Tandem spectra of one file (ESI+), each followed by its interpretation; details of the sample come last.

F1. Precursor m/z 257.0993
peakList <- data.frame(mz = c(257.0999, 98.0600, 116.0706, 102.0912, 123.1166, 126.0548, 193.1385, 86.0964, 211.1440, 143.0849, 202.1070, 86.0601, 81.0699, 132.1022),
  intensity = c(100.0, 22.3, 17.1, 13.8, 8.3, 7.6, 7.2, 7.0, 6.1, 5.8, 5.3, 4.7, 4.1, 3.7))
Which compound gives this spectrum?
Fragments with one fitting formula: 143.0849 C11H11+, 126.0548 C6H8NO2+, 116.0706 C5H10NO2+, 102.0912 C5H12NO+, 98.0600 C5H8NO+, 86.0964 C5H12N+, 86.0601 C4H8NO+, 81.0699 C6H9+. Commonly read as 86.0964 (leucine or isoleucine immonium), though other structures fit. No formula scored well. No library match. Retention time: 2.1 min.

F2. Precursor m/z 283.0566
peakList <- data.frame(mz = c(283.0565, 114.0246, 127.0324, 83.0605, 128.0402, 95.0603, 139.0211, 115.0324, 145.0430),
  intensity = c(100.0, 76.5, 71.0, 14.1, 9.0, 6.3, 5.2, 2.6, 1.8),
  ann = c("C12H15N2O2S2+ precursor", NA, "C5H7N2S+ loss of C7H8O2S", "C4H7N2+ loss of C8H8O2S2", NA, "C5H7N2+ loss of C7H8O2S2", "C7H7OS+ loss of C5H8N2OS", NA, NA))
What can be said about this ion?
C12H15N2O2S2+; most likely C12H14N2O2S2 as [M+H]+. No structure assigned. Likely class: Benzene and substituted derivatives. Retention time: 1.9 min.
Candidates for C12H14N2O2S2 [M+H]+, with the chance of each: 1,3-dimethyl-4-(4-methylphenyl)sulfonylimidazole-2-thione, Cc1ccc(S(=O)(=O)c2cn(C)c(=S)n2C)cc1: 0.12; other: 0.88

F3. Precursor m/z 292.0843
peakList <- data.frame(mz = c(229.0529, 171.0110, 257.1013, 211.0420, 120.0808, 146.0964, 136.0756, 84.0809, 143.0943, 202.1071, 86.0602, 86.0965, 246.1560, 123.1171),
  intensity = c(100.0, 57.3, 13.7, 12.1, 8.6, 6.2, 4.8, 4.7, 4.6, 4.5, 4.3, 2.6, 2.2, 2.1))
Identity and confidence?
Candidate ion formulas, none certain: C11H18NO6S+ (score 0.85, explains 88%). Top candidate: [M+H]+ of C11H17NO6S. Under C11H18NO6S+: main product ions: 229.0529 C10H13O4S+, 211.0420 C10H11O3S+, 202.1071 C9H16NO4+, 171.0110 C7H7O3S+, 146.0964 C10H12N+, 136.0756 C8H10NO+, 120.0808 C8H10N+, 86.0602 C4H8NO+, 84.0809 C5H10N+. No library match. Retention time: 2.2 min.

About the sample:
Organism: Homo sapiens
Mass spectrometer: Q Exactive
Material: tooth powder
Extract: methanol-water (1:1)
Method: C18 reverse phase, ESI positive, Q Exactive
Clinical group: no disease reported
Project: phase2 1000 teeth
